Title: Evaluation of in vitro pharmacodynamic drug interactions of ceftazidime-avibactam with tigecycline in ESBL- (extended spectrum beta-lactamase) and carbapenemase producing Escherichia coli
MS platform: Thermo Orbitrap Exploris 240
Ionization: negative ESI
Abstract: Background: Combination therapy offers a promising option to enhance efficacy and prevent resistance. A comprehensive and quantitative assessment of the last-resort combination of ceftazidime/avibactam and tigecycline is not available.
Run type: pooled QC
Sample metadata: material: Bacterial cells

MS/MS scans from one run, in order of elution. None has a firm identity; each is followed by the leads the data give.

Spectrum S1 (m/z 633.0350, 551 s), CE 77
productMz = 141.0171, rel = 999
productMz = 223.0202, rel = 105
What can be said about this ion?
Probably not a sample metabolite as such: salt cluster ion, C16H24O16Na7-. Estimated probability 0.73.

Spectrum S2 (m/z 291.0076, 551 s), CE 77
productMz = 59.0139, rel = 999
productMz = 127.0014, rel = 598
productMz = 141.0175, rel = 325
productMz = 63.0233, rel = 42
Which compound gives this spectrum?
Ion formula C7H14Cl2N2O4P-; adduct and structure open. This scan alone may not settle the call.

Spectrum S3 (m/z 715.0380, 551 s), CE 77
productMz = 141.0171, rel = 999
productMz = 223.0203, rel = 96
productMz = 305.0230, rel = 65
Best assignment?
Probably not a sample metabolite as such: salt cluster ion, C18H27O18Na8-. Estimated probability 0.65.

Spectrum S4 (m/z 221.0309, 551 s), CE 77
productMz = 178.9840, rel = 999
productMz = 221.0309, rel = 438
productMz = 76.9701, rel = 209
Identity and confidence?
Likely inorganic or metal-containing ion. Estimated probability 0.80.

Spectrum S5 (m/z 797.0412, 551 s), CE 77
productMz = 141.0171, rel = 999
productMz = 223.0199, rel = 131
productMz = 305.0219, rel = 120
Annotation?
Probably not a sample metabolite as such: salt cluster ion, C20H30O20Na9-. Estimated probability 0.82.

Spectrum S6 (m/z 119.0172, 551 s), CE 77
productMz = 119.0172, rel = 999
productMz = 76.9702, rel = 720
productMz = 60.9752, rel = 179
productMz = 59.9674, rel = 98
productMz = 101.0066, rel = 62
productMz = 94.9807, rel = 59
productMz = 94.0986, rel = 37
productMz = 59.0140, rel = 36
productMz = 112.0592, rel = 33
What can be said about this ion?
Tentative composition C4H7O2S-. Class: Sulfonyls. Estimated probability 0.51.
Peaks:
- 119.0172: C4H7O2S- (precursor)
- 101.0066: C4H5OS- loss of H2O
- 76.9702: CHO2S- loss of C3H6
- 60.9752: CHOS- loss of C3H6O
- 59.0140: C2H3O2- loss of C2H4S

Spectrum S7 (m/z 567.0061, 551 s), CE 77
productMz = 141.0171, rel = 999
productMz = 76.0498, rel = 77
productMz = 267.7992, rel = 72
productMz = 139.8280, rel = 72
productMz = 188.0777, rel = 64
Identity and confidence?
Probably not a sample metabolite as such: salt cluster ion, C12H21O16PNa5-. This scan alone may not settle the call. Estimated probability 0.74.

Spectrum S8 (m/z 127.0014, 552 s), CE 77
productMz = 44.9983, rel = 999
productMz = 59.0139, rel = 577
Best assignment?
Probably not a sample metabolite as such: salt cluster ion, C3H4O4Na-. Estimated probability 0.97.

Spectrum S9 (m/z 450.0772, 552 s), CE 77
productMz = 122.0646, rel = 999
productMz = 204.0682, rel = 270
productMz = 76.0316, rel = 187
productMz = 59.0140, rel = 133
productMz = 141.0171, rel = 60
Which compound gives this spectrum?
Candidate ion formulas, none certain: C25H15F3NO2S-, score 0.22. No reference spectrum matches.

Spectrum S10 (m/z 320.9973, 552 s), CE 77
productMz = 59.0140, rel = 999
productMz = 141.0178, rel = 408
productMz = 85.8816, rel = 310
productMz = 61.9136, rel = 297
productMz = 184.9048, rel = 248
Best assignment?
Probably not a sample metabolite as such: salt cluster ion, C8H12O8Na2K-. This scan alone may not settle the call. Estimated probability 0.95.

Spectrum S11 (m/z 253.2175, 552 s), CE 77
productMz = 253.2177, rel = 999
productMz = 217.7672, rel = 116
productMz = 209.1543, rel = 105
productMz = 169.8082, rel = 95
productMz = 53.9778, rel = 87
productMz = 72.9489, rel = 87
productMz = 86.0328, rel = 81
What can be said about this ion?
Ion formula C16H29O2-; adduct and structure open.

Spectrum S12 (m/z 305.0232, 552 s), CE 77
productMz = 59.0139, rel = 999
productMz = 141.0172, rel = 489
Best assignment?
Probably not a sample metabolite as such: salt cluster ion, C8H12O8Na3-. Estimated probability 0.97.

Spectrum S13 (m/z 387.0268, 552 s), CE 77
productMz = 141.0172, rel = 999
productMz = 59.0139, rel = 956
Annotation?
Probably not a sample metabolite as such: salt cluster ion, C10H15O10Na4-. Estimated probability 0.95.

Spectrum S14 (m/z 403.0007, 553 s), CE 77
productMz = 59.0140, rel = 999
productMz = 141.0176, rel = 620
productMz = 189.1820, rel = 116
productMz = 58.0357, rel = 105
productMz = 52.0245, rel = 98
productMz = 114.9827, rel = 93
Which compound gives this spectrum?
Probably not a sample metabolite as such: salt cluster ion, C10H15O10Na3K-. Estimated probability 0.95.

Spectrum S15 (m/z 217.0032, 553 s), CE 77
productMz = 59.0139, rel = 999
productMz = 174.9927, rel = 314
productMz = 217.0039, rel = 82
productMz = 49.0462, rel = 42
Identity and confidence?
Mass differences fit C2H2O to 174.9927. Candidate ion formulas, none certain: C4H11O6P2-, score 0.17. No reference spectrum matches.

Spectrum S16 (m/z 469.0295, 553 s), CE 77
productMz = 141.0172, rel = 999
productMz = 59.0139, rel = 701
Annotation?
Probably not a sample metabolite as such: salt cluster ion, C12H18O12Na5-. Estimated probability 0.92.

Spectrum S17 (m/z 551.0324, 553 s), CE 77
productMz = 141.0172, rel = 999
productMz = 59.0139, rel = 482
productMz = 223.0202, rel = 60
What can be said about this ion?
Probably not a sample metabolite as such: salt cluster ion, C14H21O14Na6-. Estimated probability 0.94.

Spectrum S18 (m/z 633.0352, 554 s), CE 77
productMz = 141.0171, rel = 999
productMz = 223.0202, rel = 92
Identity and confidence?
Probably not a sample metabolite as such: salt cluster ion, C16H24O16Na7-. Estimated probability 0.73.

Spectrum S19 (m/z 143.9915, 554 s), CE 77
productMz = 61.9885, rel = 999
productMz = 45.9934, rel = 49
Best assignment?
Probably not a sample metabolite as such: salt cluster ion, C2H3NO5Na-. Estimated probability 0.97.

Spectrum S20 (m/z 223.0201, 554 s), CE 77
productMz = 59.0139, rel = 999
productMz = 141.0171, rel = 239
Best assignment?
Probably not a sample metabolite as such: salt cluster ion, C6H9O6Na2-. Estimated probability 0.97.

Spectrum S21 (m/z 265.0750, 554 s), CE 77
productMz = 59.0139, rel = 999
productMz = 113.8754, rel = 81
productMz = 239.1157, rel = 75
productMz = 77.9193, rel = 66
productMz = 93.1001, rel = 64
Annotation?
Tentative composition C10H17O6S-. Estimated probability 0.71.
Peaks:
- 59.0139: C2H3O2-

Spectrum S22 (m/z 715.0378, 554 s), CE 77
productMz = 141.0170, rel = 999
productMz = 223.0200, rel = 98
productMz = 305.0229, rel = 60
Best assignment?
Probably not a sample metabolite as such: salt cluster ion, C18H27O18Na8-. Estimated probability 0.65.

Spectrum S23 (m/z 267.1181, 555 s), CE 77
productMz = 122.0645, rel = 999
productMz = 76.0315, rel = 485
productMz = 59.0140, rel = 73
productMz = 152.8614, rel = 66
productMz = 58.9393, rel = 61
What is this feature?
Candidate ion formulas, none certain: C13H19N2O2S-, score 0.11. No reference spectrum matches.

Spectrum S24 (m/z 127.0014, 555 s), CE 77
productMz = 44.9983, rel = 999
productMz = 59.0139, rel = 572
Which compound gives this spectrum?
Probably not a sample metabolite as such: salt cluster ion, C3H4O4Na-. Estimated probability 0.97.

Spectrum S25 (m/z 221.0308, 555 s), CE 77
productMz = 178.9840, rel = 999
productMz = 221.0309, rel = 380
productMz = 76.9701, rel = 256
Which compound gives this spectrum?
Likely inorganic or metal-containing ion. Estimated probability 0.80.

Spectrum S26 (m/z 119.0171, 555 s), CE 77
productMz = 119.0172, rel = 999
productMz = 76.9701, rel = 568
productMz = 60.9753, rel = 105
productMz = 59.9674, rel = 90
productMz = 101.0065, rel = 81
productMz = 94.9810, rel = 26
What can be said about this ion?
Tentative composition C4H7O2S-. Estimated probability 0.51.
Peaks:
- 119.0172: C4H7O2S- (precursor)
- 101.0065: C4H5OS- loss of H2O
- 76.9701: CHO2S- loss of C3H6
- 60.9753: CHOS- loss of C3H6O

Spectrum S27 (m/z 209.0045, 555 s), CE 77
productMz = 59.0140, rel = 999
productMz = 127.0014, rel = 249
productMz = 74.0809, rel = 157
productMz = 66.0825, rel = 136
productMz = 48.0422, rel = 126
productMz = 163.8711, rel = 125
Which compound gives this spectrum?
Probably not a sample metabolite as such: salt cluster ion, C5H7O6Na2-. This scan alone may not settle the call. Estimated probability 0.94.

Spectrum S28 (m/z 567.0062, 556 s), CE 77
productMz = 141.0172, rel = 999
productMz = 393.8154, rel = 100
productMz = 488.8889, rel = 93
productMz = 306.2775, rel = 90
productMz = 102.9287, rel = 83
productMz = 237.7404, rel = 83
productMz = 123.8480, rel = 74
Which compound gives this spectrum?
Probably not a sample metabolite as such: salt cluster ion, C12H21O16PNa5-. This scan alone may not settle the call. Estimated probability 0.74.

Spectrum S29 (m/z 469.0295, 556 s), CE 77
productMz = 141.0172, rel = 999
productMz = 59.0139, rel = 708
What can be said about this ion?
Probably not a sample metabolite as such: salt cluster ion, C12H18O12Na5-. Estimated probability 0.92.
